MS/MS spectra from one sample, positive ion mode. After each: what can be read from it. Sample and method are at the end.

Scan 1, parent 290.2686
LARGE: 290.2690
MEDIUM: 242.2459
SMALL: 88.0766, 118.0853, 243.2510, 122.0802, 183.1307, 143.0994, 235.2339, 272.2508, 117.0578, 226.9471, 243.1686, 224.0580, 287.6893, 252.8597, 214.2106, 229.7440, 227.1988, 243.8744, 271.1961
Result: The ion is C16H36NO3+. A better scan would help confirm this. Eluted at 236 s.
Candidates for C16H36NO3 [M]+, with the chance of each: dodecyl-hydroxy-bis(2-hydroxyethyl)azanium, CCCCCCCCCCCC[N+](O)(CCO)CCO 0.30 | none of these 0.70

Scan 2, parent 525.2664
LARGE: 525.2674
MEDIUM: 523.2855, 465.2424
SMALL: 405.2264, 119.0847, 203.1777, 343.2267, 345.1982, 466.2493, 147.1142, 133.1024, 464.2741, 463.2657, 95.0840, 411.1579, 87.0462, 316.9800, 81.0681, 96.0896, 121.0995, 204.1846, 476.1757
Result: Losses from the precursor: C2H4O2 to 465.2424. Ion formula probably C25H42NaO10+. A better scan would help confirm this. Eluted at 238 s.

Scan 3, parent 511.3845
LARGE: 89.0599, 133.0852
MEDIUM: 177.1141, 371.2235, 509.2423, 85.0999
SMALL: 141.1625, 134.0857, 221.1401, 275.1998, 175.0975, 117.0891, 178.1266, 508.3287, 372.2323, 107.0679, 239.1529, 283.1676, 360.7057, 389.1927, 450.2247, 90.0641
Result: Tentatively CCCCCCCCCCOCCOCCOCCOCCOCCOCCOCCOCCO or a related isomer (C26H54O9, [M+H]+). A better scan would help confirm this. Eluted at 239 s.
Candidates for C26H54O9 [M+H]+, with the chance of each: CCCCCCCCCCOCCOCCOCCOCCOCCOCCOCCOCCO 0.54 | none of these 0.46

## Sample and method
Species: Homo sapiens
Mass spectrometer: maXis
Preparation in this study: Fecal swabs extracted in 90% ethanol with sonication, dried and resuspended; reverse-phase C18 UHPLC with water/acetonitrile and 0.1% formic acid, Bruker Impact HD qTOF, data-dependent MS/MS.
Material: feces (swab extract)
Extract: 90% ethanol
Data set: AMG 500 09202016
